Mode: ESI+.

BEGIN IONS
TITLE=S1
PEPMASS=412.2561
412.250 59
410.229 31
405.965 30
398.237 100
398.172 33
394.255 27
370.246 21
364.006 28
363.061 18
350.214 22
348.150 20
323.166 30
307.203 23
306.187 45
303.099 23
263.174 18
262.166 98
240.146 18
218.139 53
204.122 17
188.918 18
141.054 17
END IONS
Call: Ion formula probably C18H38NO9+. This ion alone may not settle the call. Confidence 0.65. tR 150 s.
Peaks: 141.054: C7H9O3+; 204.122: C9H18NO4+; 218.139: C10H20NO4+; 240.146: C9H22NO6+; 262.166: C12H24NO5+; 323.166: C14H27O8+ (loss of C4H11NO); 350.214: C16H32NO7+ (loss of C2H6O2); 370.246: C16H36NO8+ (loss of C2H2O); 398.237: C17H36NO9+ (loss of CH2); 412.250: precursor

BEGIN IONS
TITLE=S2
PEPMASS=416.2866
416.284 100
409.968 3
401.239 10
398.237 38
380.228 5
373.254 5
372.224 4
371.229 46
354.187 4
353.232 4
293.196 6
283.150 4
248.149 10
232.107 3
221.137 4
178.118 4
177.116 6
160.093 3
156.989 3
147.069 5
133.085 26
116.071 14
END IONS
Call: Mass differences fit C2H7N to 371.229. Low-mass fragments fit 116.071 C5H10NO2+. tR 145 s.

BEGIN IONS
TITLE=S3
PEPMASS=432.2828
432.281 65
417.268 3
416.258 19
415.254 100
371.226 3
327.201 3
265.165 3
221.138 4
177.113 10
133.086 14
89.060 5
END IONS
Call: Likely Nonaethylene glycol, OCCOCCOCCOCCOCCOCCOCCOCCOCCO (C18H38O10, [M+NH4]+). Likely class: Organooxygen compounds. Confidence 0.86. tR 153 s.
Peaks: 89.060: C4H9O2+; 133.086: C6H13O3+; 177.113: C8H17O4+; 415.254: C18H39O10+ (loss of NH3); 432.281: precursor
Structure candidates for C18H38O10 [M+NH4]+, most likely first: Nonaethylene glycol, OCCOCCOCCOCCOCCOCCOCCOCCOCCO: 0.86; not listed: 0.14

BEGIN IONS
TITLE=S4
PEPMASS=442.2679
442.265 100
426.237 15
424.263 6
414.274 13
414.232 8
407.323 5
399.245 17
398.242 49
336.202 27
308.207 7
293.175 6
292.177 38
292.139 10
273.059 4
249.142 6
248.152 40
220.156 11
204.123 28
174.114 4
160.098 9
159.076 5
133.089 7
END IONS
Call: C19H40NO10+; most likely C19H39NO10 as [M+H]+. No structure assigned. This scan alone may not settle the call. Confidence 0.78. tR 149 s.
Peaks: 160.098: C7H14NO3+; 174.114: C8H16NO3+; 204.123: C9H18NO4+; 220.156: C10H22NO4+; 248.152: C11H22NO5+; 292.177: C13H26NO6+; 293.175: C17H25O4+; 308.207: C14H30NO6+; 336.202: C15H30NO7+; 398.242: C17H36NO9+ (loss of C2H4O); 414.232: C17H36NO10+ (loss of C2H4); 414.274: C18H40NO9+ (loss of CO); 426.237: C18H36NO10+ (loss of CH4); 442.265: precursor
Structure candidates for C19H39NO10 [M+H]+, most likely first: O=CN(CCOCCOCCOCCO)CCOCCOCCOCCOCCO (in silico): 0.13; not listed: 0.87

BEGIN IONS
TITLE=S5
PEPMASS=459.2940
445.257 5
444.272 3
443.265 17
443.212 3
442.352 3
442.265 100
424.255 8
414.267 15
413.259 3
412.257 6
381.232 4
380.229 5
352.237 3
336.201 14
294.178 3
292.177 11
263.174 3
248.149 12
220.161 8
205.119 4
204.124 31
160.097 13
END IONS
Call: Ranked ion formulas (unconfirmed): C25H39N4O4+ (score 0.35, explains 89%). Mass differences fit NH3 to 442.265. tR 149 s.

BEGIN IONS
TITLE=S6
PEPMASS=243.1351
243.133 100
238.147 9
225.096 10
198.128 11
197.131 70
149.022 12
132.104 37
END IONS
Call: Ion formula probably C11H19N2O4+. This scan alone may not settle the call. tR 145 s.

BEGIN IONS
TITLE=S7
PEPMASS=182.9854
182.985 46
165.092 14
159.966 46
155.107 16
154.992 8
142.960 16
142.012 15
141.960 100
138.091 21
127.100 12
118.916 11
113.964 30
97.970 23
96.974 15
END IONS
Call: Likely inorganic or metal-containing ion. Confidence 0.80. tR 152 s.

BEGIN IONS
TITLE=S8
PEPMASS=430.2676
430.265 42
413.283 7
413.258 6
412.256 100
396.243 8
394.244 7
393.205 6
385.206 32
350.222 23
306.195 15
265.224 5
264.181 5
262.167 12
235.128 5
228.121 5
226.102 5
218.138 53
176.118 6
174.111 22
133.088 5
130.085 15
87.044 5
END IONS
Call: Ranked ion formulas (unconfirmed): C22H37N3NaO4+ (score 0.13, explains 86%). Mass differences fit H2O to 412.256, C2H7N to 385.206. Low-mass fragments fit 87.044 C4H7O2+. tR 148 s.

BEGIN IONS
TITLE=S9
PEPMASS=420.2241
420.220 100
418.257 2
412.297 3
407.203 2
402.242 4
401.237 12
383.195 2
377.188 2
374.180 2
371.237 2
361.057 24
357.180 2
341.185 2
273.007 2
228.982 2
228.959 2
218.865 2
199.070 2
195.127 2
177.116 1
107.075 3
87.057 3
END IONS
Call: Ion formula probably C17H35NNaO9+. This ion alone may not settle the call. tR 142 s.

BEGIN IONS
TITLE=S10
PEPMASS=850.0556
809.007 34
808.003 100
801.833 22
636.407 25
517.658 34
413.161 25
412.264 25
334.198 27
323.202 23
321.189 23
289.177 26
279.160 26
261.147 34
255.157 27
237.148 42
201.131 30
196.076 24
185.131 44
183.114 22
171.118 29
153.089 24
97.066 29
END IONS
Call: Mass differences fit C3H6 to 808.003. Low-mass fragments fit 97.066 C6H9O+. tR 141 s.

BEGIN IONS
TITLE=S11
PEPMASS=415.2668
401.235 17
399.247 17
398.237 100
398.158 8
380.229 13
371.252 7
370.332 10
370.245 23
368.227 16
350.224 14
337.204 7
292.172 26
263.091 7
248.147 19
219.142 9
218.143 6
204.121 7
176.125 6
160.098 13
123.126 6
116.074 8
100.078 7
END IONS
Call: Ion formula probably C17H39N2O9+. This ion alone may not settle the call. Confidence 0.83. tR 141 s.
Peaks: 160.098: C7H14NO3+; 204.121: C9H18NO4+; 368.227: C16H34NO8+ (loss of CH5NO); 370.245: C16H36NO8+ (loss of CH3NO); 380.229: C17H34NO8+ (loss of H2O + NH3); 398.237: C17H36NO9+ (loss of NH3)

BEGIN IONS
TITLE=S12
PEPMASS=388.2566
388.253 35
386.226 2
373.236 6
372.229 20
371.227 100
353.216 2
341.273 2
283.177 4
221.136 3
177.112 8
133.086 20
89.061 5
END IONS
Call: Likely Octaethylene glycol, OCCOCCOCCOCCOCCOCCOCCOCCO (C16H34O9, [M+NH4]+). Likely class: Organooxygen compounds. Confidence 0.88. tR 145 s.
Peaks: 89.061: C4H9O2+; 133.086: C6H13O3+; 177.112: C8H17O4+; 371.227: C16H35O9+ (loss of NH3); 388.253: precursor
Structure candidates for C16H34O9 [M+NH4]+, most likely first: Octaethylene glycol, OCCOCCOCCOCCOCCOCCOCCOCCO: 0.88; not listed: 0.12

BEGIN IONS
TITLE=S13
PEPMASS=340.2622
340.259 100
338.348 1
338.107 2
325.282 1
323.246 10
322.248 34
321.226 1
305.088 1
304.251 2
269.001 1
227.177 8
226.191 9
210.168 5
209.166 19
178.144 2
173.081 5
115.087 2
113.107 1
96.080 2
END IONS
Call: Likely O=C1CCCCCNC(=O)CCCCCNC(=O)CCCCCN1 (C18H33N3O3, [M+H]+). Confidence 0.73. tR 146 s.
Peaks: 96.080: C6H10N+; 115.087: C5H11N2O+; 178.144: C8H20NO3+; 209.166: C12H21N2O+; 226.191: C12H24N3O+; 322.248: C18H32N3O2+ (loss of H2O); 340.259: precursor
Structure candidates for C18H33N3O3 [M+H]+, most likely first: O=C1CCCCCNC(=O)CCCCCNC(=O)CCCCCN1: 0.73; not listed: 0.27

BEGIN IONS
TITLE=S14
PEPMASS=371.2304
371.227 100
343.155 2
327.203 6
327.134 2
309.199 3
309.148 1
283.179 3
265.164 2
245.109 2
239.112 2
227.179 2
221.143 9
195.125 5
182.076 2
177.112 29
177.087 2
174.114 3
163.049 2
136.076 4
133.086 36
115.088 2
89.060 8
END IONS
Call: Composition C16H35O9+; not identified further. This scan alone may not settle the call. Confidence 0.93. tR 149 s.
Peaks: 89.060: C4H9O2+; 133.086: C6H13O3+; 177.112: C8H17O4+; 239.112: C9H19O7+; 265.164: C12H25O6+; 327.203: C14H31O8+ (loss of C2H4O); 371.227: precursor

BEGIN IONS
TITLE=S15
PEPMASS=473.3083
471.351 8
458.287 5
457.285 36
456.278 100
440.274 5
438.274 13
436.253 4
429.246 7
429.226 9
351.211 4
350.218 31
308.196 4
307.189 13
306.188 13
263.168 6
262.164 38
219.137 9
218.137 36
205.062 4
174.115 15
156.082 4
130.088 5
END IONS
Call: Ion formula probably C20H45N2O10+. This ion alone may not settle the call. Confidence 0.51. tR 155 s.
Peaks: 218.137: C10H20NO4+; 219.137: C14H19O2+; 429.246: C17H37N2O10+ (loss of C3H8); 438.274: C20H40NO9+ (loss of H2O + NH3); 456.278: C20H42NO10+ (loss of NH3)

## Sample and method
Species: Homo sapiens
Instrument: maXis
Preparation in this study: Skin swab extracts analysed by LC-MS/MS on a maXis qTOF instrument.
Sample: material: skin swab extract
Project: skin swabs
MassIVE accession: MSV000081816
